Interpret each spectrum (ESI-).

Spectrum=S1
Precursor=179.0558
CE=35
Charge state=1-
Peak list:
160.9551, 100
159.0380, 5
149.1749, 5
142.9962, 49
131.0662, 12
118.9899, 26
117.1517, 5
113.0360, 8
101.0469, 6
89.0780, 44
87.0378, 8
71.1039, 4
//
Ion formula probably C6H11O6-. This ion alone may not settle the call. Some main peaks are unassigned, so the spectrum may be mixed. Elutes at 434 s.

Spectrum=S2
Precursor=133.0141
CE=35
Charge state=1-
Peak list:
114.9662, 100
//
Likely inorganic or metal-containing ion. Elutes at 450 s.

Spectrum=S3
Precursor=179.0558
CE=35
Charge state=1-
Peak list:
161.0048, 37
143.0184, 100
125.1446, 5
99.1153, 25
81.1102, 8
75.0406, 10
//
Ion formula probably C6H11O6-. This scan alone may not settle the call. Some main peaks are unassigned, so the spectrum may be mixed. Elutes at 422 s.

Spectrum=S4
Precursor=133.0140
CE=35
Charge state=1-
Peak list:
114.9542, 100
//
Likely inorganic or metal-containing ion. This scan alone may not settle the call. Elutes at 447 s.

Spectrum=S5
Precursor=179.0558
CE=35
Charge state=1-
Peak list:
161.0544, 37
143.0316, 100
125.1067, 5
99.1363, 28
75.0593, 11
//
Ion formula probably C6H11O6-. This scan alone may not settle the call. Elutes at 420 s.

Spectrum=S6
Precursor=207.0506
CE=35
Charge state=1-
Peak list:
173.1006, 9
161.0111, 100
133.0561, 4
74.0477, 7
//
Ion formula probably C7H11O7-. This ion alone may not settle the call. Some main peaks are unassigned, so the spectrum may be mixed. Elutes at 444 s.

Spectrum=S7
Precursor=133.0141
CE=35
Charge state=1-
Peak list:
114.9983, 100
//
Likely inorganic or metal-containing ion. This scan alone may not settle the call. Elutes at 432 s.

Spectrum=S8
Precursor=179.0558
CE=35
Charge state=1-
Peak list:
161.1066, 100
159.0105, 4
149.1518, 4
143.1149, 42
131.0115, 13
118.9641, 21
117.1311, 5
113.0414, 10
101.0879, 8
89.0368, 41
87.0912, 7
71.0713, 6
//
Ion formula probably C6H11O6-. This ion alone may not settle the call. Some main peaks are unassigned, so the spectrum may be mixed. Elutes at 435 s.

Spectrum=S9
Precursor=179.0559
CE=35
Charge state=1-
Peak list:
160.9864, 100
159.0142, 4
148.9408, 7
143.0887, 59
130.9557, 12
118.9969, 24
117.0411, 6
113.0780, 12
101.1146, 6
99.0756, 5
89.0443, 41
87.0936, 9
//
Ion formula probably C6H11O6-. This scan alone may not settle the call. Some main peaks are unassigned, so the spectrum may be mixed. Elutes at 429 s.

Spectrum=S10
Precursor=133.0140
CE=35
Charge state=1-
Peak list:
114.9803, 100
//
Ion formula probably C4H5O5-. This scan alone may not settle the call. Some main peaks are unassigned, so the spectrum may be mixed. Elutes at 448 s.

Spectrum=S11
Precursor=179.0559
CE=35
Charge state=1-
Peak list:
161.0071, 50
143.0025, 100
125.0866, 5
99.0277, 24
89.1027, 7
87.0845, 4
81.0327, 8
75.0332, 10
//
Ion formula probably C6H11O6-. This scan alone may not settle the call. Some main peaks are unassigned, so the spectrum may be mixed. Elutes at 424 s.

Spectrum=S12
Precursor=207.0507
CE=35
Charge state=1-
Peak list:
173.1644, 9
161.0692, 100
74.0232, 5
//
Ion formula probably C7H11O7-. This ion alone may not settle the call. Some main peaks are unassigned, so the spectrum may be mixed. Elutes at 446 s.

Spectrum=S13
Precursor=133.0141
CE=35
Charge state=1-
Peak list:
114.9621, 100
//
Ion formula probably C4H5O5-. This scan alone may not settle the call. Some main peaks are unassigned, so the spectrum may be mixed. Elutes at 435 s.

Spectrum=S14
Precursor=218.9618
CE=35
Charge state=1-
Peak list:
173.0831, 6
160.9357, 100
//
Likely inorganic or metal-containing ion. Elutes at 447 s.

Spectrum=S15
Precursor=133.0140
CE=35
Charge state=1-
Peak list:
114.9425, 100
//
Ion formula probably C4H5O5-. This scan alone may not settle the call. Some main peaks are unassigned, so the spectrum may be mixed. Elutes at 438 s.

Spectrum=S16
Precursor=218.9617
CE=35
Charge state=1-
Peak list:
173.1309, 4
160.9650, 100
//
Likely inorganic or metal-containing ion. Elutes at 449 s.

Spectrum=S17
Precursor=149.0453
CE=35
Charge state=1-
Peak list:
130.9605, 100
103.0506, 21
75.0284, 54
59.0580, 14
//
Ion formula probably C5H9O5-. Some main peaks are unassigned, so the spectrum may be mixed. Elutes at 422 s.

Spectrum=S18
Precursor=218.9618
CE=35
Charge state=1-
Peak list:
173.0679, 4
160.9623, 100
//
Likely inorganic or metal-containing ion. Elutes at 446 s.

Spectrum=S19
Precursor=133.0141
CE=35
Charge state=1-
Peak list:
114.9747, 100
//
Ion formula probably C4H5O5-. This scan alone may not settle the call. Some main peaks are unassigned, so the spectrum may be mixed. Elutes at 425 s.

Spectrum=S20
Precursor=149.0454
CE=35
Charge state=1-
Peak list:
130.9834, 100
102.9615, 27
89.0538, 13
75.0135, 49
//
Ion formula probably C5H9O5-. This scan alone may not settle the call. Some main peaks are unassigned, so the spectrum may be mixed. Elutes at 424 s.

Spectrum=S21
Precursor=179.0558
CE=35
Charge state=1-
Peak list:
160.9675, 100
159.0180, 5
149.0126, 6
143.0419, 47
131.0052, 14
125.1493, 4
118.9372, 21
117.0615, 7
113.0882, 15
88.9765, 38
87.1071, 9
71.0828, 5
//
Ion formula probably C6H11O6-. This ion alone may not settle the call. Some main peaks are unassigned, so the spectrum may be mixed. Elutes at 437 s.

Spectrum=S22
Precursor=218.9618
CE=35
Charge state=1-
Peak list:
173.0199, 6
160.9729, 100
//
Likely inorganic or metal-containing ion. Elutes at 441 s.

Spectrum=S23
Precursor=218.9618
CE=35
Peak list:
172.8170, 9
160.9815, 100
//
Likely inorganic or metal-containing ion. Elutes at 443 s.

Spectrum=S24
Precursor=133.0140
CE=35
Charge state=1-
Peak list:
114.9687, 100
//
Ion formula probably C4H5O5-. Some main peaks are unassigned, so the spectrum may be mixed. Elutes at 436 s.

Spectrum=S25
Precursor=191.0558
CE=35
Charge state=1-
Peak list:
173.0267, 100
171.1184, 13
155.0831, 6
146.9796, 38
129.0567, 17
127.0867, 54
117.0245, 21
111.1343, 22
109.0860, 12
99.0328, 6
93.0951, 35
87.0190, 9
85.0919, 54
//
Ion formula probably C7H11O6-. This scan alone may not settle the call. Some main peaks are unassigned, so the spectrum may be mixed. Elutes at 421 s.

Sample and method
Listed for the study as a whole: Jatropha curcas, blank sample
MS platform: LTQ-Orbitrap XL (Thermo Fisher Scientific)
Sample: isolate: KDRI2022_SE15_JC0002; tissue: fruit; dev stage: stage 2
Title: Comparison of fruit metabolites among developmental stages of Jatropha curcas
